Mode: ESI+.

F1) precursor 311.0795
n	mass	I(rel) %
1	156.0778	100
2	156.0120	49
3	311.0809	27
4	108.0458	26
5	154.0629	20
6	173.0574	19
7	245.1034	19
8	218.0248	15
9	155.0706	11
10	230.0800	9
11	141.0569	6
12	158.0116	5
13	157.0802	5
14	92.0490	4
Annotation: [M+H]+ of C12H14N4O4S, probably Sulfadimethoxine, COc1cc(NS(=O)(=O)c2ccc(N)cc2)nc(OC)n1. Retention 263 s.
Structure candidates for C12H14N4O4S [M+H]+, most likely first: 0.78 Sulfadimethoxine, COc1cc(NS(=O)(=O)c2ccc(N)cc2)nc(OC)n1; 0.09 sulphamoprine, COc1cc(OC)nc(NS(=O)(=O)c2ccc(N)cc2)n1; 0.05 Sulfadoxine, COc1ncnc(NS(=O)(=O)c2ccc(N)cc2)c1OC; 0.08 something else
Peak assignments: 311.0809: C12H15N4O4S+ (precursor); 245.1034: C12H13N4O2+ (loss of H2O2S); 173.0574: C6H9N2O4+; 156.0120: C6H6NO2S+ from *S(=O)(=O)c1ccc(N)cc1; 155.0706: C8H11O3+; 108.0458: C6H6NO+; 92.0490: C6H6N+ from *c1ccc(N)cc1

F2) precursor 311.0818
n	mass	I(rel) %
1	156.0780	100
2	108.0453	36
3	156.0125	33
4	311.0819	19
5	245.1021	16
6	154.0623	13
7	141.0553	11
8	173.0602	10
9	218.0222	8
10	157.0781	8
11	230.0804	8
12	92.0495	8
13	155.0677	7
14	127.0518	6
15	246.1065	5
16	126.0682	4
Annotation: [M+H]+ of C12H14N4O4S, probably Sulfadimethoxine, COc1cc(NS(=O)(=O)c2ccc(N)cc2)nc(OC)n1. Class: Benzene and substituted derivatives. Retention 265 s.
Structure candidates for C12H14N4O4S [M+H]+, most likely first: 0.78 Sulfadimethoxine, COc1cc(NS(=O)(=O)c2ccc(N)cc2)nc(OC)n1; 0.09 sulphamoprine, COc1cc(OC)nc(NS(=O)(=O)c2ccc(N)cc2)n1; 0.05 Sulfadoxine, COc1ncnc(NS(=O)(=O)c2ccc(N)cc2)c1OC; 0.08 something else
Peak assignments: 311.0819: C12H15N4O4S+ (precursor); 245.1021: C12H13N4O2+ (loss of H2O2S); 218.0222: C6H8N3O4S+ from *S(=O)(=O)Nc1cc(OC)nc(OC)n1; 156.0125: C6H6NO2S+ from *S(=O)(=O)c1ccc(N)cc1; 141.0553: C7H9O3+; 127.0518: C5H7N2O2+; 108.0453: C6H6NO+; 92.0495: C6H6N+ from *c1ccc(N)cc1

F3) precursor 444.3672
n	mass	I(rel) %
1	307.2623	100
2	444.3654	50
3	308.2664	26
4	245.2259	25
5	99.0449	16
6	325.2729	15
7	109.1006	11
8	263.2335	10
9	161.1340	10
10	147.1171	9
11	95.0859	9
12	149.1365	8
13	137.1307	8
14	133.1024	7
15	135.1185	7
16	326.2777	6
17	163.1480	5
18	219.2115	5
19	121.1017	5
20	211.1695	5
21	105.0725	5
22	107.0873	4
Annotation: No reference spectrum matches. Formula: undetermined. By mass alone: 135.1185 C10H15+, 121.1017 C9H13+. Retention 398 s.

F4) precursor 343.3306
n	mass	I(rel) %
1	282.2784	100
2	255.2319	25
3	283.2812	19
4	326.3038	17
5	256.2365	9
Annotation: Likely formula C20H42N2O2 ([M+H]+, ion C20H43N2O2+). Retention 444 s.
Structure candidates for C20H42N2O2 [M+H]+, most likely first: 0.30 N-[2-(2-hydroxyethylamino)ethyl]hexadecanamide, CCCCCCCCCCCCCCCC(=O)NCCNCCO; 0.09 CCCCCCCCCCCCCCCC(=O)N(CCN)CCO (in silico); 0.61 something else
Peak assignments: 326.3038: C20H40NO2+ (loss of NH3); 282.2784: C18H36NO+ (loss of C2H7NO); 255.2319: C16H31O2+ (loss of C4H12N2)

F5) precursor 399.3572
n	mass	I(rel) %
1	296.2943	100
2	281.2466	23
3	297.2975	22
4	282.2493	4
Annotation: [M+H]+ of C23H46N2O3; probably pendecamaine, CCCCCCCCCCCCCCCC(=O)NCCC[N+](C)(C)CC(=O)[O-] or a near isomer. Retention 453 s.
Structure candidates for C23H46N2O3 [M+H]+, most likely first: 0.79 pendecamaine, CCCCCCCCCCCCCCCC(=O)NCCC[N+](C)(C)CC(=O)[O-]; 0.21 something else
Peak assignments: 296.2943: C19H38NO+; 281.2466: C18H33O2+

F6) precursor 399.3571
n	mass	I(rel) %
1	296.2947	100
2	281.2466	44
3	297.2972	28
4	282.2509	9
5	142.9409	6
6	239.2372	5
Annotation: [M+H]+ of C23H46N2O3; probably pendecamaine, CCCCCCCCCCCCCCCC(=O)NCCC[N+](C)(C)CC(=O)[O-] or a near isomer. Class: Carboxylic acids and derivatives. Retention 455 s.
Structure candidates for C23H46N2O3 [M+H]+, most likely first: 0.77 pendecamaine, CCCCCCCCCCCCCCCC(=O)NCCC[N+](C)(C)CC(=O)[O-]; 0.23 something else
Peak assignments: 296.2947: C19H38NO+; 281.2466: C18H33O2+; 239.2372: C16H31O+

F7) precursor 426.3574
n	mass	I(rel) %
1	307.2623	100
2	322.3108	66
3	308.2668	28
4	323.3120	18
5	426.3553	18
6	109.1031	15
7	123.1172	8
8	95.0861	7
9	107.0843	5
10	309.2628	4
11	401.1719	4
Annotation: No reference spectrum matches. Formula candidates: C25H48NO4+ (64% of fragment height). Top candidate: [M+H]+ of C25H47NO4. Under C25H48NO4+: main product ions: 322.3108 C21H40NO+, 307.2623 C20H35O2+, 123.1172 C9H15+, 107.0843 C8H11+, 95.0861 C7H11+. Retention 464 s.

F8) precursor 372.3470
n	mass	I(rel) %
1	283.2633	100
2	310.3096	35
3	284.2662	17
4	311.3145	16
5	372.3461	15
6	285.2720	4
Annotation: Likely formula C22H45NO3 ([M+H]+, ion C22H46NO3+). Retention 489 s.
Structure candidates for C22H46NO3 [M]+, most likely first: 0.11 2-hexadecanoyloxyethyl-(2-hydroxyethyl)-dimethylazanium, CCCCCCCCCCCCCCCC(=O)OCC[N+](C)(C)CCO; 0.89 something else
Peak assignments: 372.3461: C22H46NO3+ (precursor); 310.3096: C20H40NO+ (loss of C2H6O2); 283.2633: C18H35O2+ (loss of C4H11NO)

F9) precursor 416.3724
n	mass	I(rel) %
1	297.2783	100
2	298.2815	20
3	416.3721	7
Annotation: Ion formula probably C24H50NO4+. Retention 495 s.
Structure candidates for C24H50NO4 [M]+, most likely first: 0.11 CCCCCCCCCCCCCCCCC(=O)OCC[N+](C)(CCO)CCO (in silico); 0.89 something else
Peak assignments: 416.3721: C24H50NO4+ (precursor); 297.2783: C19H37O2+

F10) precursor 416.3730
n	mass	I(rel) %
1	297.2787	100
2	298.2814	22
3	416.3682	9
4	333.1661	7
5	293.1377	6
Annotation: Ion formula probably C24H50NO4+. Retention 497 s.
Structure candidates for C24H50NO4 [M]+, most likely first: 0.11 CCCCCCCCCCCCCCCCC(=O)OCC[N+](C)(CCO)CCO (in silico); 0.89 something else
Peak assignments: 416.3682: C24H50NO4+ (precursor); 297.2787: C19H37O2+

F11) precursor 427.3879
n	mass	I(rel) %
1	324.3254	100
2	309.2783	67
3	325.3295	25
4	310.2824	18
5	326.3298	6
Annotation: Tentatively carboxymethyl-dimethyl-[3-(octadecanoylamino)propyl]azanium, CCCCCCCCCCCCCCCCCC(=O)NCCC[N+](C)(C)CC(=O)[O-] or a related isomer (C25H50N2O3, [M+H]+). Retention 504 s.
Structure candidates for C25H50N2O3 [M+H]+, most likely first: 0.64 carboxymethyl-dimethyl-[3-(octadecanoylamino)propyl]azanium, CCCCCCCCCCCCCCCCCC(=O)NCCC[N+](C)(C)CC(=O)[O-]; 0.06 CC(C)CCCCCCCCCCCCCCC(=O)NCCC[N+](C)(C)CC(=O)[O-]; 0.30 something else
Peak assignments: 324.3254: C21H42NO+; 309.2783: C20H37O2+

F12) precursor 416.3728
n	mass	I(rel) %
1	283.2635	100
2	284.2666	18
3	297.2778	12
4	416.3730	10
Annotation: Ion formula probably C24H50NO4+. Retention 506 s.
Peak assignments: 416.3730: C24H50NO4+ (precursor); 297.2778: C19H37O2+; 283.2635: C18H35O2+

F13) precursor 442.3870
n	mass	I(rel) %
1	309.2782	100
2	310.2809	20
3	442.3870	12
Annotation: Ion formula probably C26H52NO4+. This scan alone may not settle the call. Retention 516 s.
Peak assignments: 442.3870: C26H52NO4+ (precursor); 309.2782: C20H37O2+

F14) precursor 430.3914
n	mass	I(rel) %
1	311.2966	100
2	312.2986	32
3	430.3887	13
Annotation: Tentatively bis(2-hydroxyethyl)-methyl-(2-octadecanoyloxyethyl)azanium, CCCCCCCCCCCCCCCCCC(=O)OCC[N+](C)(CCO)CCO or a related isomer (C25H52NO4, [M]+). Retention 523 s.
Structure candidates, most likely first: 0.62 bis(2-hydroxyethyl)-methyl-(2-octadecanoyloxyethyl)azanium, CCCCCCCCCCCCCCCCCC(=O)OCC[N+](C)(CCO)CCO as [M]+; 0.04 2-(2-prop-2-enoxyethoxy)ethyl octadecanoate, C=CCOCCOCCOC(=O)CCCCCCCCCCCCCCCCC as [M+NH4]+; 0.03 2-[2-[2-(methylamino)ethoxy]ethoxy]ethyl octadecanoate, CCCCCCCCCCCCCCCCCC(=O)OCCOCCOCCNC as [M+H]+; 0.31 something else
Peak assignments: 430.3887: C25H52NO4+ (precursor); 311.2966: C20H39O2+

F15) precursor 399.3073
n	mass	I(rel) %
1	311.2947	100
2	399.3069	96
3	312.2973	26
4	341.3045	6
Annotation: Tentatively 2-[2-[2-(2-tridecan-7-yloxyethoxy)ethoxy]ethoxy]ethanol, CCCCCCC(CCCCCC)OCCOCCOCCOCCO or a related isomer (C21H44O5, [M+Na]+). Another ion of the same compound would help confirm this. Retention 539 s.
Peak assignments: 399.3069: C21H44NaO5+ (precursor); 341.3045: C21H41O3+ (loss of H3NaO2); 311.2947: C20H39O2+ (loss of CH5NaO3)

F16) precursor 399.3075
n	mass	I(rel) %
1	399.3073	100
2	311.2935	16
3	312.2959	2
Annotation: Tentatively 2-[2-[2-(2-tridecan-7-yloxyethoxy)ethoxy]ethoxy]ethanol, CCCCCCC(CCCCCC)OCCOCCOCCOCCO or a related isomer (C21H44O5, [M+Na]+). Another ion of the same compound would help confirm this. Retention 542 s.
Peak assignments: 399.3073: C21H44NaO5+ (precursor); 311.2935: C20H39O2+ (loss of CH5NaO3)

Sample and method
Organism listed for the study: Homo sapiens
Mass spectrometer: maXis
Material: child mattress dust
Health: no asthma
Project: Mattress Dust
